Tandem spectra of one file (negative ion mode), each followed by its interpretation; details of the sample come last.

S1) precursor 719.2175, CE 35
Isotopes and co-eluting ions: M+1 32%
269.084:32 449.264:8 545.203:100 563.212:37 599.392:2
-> Best ion formula, uncertain: C34H39O17-. This scan alone may not settle the call. Confidence 0.79. Retention 3123 s.
Fragment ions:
545.203: C28H33O11-
563.212: C28H35O12-

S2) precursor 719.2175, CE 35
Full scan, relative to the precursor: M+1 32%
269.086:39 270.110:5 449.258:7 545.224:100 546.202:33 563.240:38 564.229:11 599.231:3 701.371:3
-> Best ion formula, uncertain: C34H39O17-. This scan alone may not settle the call. Retention 3124 s.

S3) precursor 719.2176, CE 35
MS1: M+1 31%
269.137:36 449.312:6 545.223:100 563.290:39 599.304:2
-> Best ion formula, uncertain: C34H39O17-. This scan alone may not settle the call. Retention 3125 s.

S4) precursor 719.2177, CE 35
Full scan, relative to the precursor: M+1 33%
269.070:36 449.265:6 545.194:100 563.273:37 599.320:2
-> Best ion formula, uncertain: C34H39O17-. This scan alone may not settle the call. Some main peaks are unassigned, so the spectrum may be mixed. Retention 3126 s.

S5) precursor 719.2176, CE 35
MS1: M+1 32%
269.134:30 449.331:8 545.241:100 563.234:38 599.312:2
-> Best ion formula, uncertain: C34H39O17-. This scan alone may not settle the call. Retention 3128 s.

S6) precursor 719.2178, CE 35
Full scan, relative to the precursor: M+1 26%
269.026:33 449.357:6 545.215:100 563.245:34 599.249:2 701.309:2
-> Best ion formula, uncertain: C34H39O17-. This scan alone may not settle the call. Retention 3130 s.

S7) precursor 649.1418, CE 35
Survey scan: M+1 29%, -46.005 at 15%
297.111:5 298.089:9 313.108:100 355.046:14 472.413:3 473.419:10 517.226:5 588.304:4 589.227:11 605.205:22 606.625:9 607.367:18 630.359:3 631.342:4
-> Formula candidates: C29H29O17-, score 0.48. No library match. Retention 3131 s.

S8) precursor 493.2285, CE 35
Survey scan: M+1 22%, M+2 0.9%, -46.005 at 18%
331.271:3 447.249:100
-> Best ion formula, uncertain: C22H37O12-. This scan alone may not settle the call. Some main peaks are unassigned, so the spectrum may be mixed. Retention 3132 s.

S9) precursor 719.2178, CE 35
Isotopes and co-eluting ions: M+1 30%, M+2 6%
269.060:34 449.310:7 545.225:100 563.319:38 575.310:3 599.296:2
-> Best ion formula, uncertain: C34H39O17-. This scan alone may not settle the call. Retention 3133 s.

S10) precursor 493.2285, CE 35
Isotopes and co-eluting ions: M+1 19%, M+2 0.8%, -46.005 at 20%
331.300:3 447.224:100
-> Best ion formula, uncertain: C22H37O12-. This scan alone may not settle the call. Confidence 0.89. Retention 3134 s.
Fragment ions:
447.224: C21H35O10-

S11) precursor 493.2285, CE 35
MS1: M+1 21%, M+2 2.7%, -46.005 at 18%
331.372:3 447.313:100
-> Best ion formula, uncertain: C22H37O12-. This scan alone may not settle the call. Some main peaks are unassigned, so the spectrum may be mixed. Retention 3136 s.

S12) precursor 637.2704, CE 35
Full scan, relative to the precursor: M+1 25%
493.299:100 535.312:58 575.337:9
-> Formula candidates: C39H39F2N2O2S-, score 0.39; C36H40F3N2O3S-, score 0.26. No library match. Retention 3138 s.

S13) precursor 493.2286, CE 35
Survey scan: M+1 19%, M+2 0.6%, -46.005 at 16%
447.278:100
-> Best ion formula, uncertain: C22H37O12-. This scan alone may not settle the call. Some main peaks are unassigned, so the spectrum may be mixed. Retention 3139 s.

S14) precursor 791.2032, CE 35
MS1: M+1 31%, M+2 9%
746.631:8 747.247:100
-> Best ion formula, uncertain: C36H39O20-. This scan alone may not settle the call. Some main peaks are unassigned, so the spectrum may be mixed. Retention 3143 s.

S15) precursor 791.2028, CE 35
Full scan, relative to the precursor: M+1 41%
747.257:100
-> Best ion formula, uncertain: C36H39O20-. This scan alone may not settle the call. Some main peaks are unassigned, so the spectrum may be mixed. Retention 3148 s.

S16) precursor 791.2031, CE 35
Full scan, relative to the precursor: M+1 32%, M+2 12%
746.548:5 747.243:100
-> Best ion formula, uncertain: C36H39O20-. This scan alone may not settle the call. Some main peaks are unassigned, so the spectrum may be mixed. Retention 3153 s.

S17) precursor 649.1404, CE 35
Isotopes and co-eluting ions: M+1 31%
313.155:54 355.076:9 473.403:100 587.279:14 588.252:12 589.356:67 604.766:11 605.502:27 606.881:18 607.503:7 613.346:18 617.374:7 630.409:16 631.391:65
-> Best ion formula, uncertain: C29H29O17-. Some main peaks are unassigned, so the spectrum may be mixed. Retention 3154 s.

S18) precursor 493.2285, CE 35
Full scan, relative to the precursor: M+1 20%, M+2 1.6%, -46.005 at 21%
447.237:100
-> Ion formula C22H37O12-; adduct and structure open. This scan alone may not settle the call. Some main peaks are unassigned, so the spectrum may be mixed. Retention 3168 s.

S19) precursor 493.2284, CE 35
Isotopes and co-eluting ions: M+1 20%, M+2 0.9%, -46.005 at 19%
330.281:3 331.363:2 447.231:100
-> Best ion formula, uncertain: C22H37O12-. This scan alone may not settle the call. Some main peaks are unassigned, so the spectrum may be mixed. Retention 3172 s.

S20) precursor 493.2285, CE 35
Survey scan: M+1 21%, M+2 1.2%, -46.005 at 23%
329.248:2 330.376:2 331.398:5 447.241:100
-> Best ion formula, uncertain: C22H37O12-. This scan alone may not settle the call. Some main peaks are unassigned, so the spectrum may be mixed. Retention 3174 s.

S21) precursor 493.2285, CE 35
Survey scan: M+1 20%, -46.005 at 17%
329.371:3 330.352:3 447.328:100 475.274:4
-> Best ion formula, uncertain: C22H37O12-. This scan alone may not settle the call. Some main peaks are unassigned, so the spectrum may be mixed. Retention 3177 s.

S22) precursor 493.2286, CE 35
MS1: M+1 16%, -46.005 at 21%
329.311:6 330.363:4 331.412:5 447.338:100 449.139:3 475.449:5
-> Best ion formula, uncertain: C22H37O12-. This scan alone may not settle the call. Some main peaks are unassigned, so the spectrum may be mixed. Retention 3179 s.

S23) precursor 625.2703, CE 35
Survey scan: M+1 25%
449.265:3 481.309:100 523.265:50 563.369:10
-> Formula candidates: C35H40F3N2O3S-, score 0.29. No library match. Retention 3183 s.

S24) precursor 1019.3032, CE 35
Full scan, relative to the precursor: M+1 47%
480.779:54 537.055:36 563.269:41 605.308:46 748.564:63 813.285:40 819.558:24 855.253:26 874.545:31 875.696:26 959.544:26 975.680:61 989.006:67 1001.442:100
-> Best ion formula, uncertain: C47H55O25-. Some main peaks are unassigned, so the spectrum may be mixed. Retention 3192 s.

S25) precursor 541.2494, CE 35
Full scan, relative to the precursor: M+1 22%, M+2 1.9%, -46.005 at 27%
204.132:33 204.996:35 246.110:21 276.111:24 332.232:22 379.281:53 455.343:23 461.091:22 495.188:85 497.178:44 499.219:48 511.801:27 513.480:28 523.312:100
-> Best ion formula, uncertain: C23H41O14-. This scan alone may not settle the call. Some main peaks are unassigned, so the spectrum may be mixed. Retention 3194 s.

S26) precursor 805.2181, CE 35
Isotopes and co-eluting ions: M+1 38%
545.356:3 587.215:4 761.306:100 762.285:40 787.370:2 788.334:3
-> Best ion formula, uncertain: C37H41O20-. This scan alone may not settle the call. Some main peaks are unassigned, so the spectrum may be mixed. Retention 3225 s.

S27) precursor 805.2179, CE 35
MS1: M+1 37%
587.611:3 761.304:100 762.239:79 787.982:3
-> Best ion formula, uncertain: C37H41O20-. This scan alone may not settle the call. Some main peaks are unassigned, so the spectrum may be mixed. Retention 3226 s.

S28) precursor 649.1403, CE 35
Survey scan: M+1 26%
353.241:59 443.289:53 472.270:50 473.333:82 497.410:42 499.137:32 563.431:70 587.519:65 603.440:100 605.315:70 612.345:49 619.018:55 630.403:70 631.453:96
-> Best ion formula, uncertain: C29H29O17-. Some main peaks are unassigned, so the spectrum may be mixed. Retention 3231 s.

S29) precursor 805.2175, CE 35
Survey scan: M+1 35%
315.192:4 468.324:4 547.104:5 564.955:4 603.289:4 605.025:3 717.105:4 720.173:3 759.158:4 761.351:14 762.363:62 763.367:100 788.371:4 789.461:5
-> Best ion formula, uncertain: C37H41O20-. This scan alone may not settle the call. Some main peaks are unassigned, so the spectrum may be mixed. Retention 3231 s.

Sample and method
Listed for the study as a whole: Petroselinum crispum, blank sample
Mass spectrometer: LTQ-FT (Thermo Fisher Scientific)
Sample: tissue: shoot; organism: Petroselinum crispum; cultivar: Paramount; treatment: cultivation shelf grown
Study: LC-MS analysis of parsley
Accession: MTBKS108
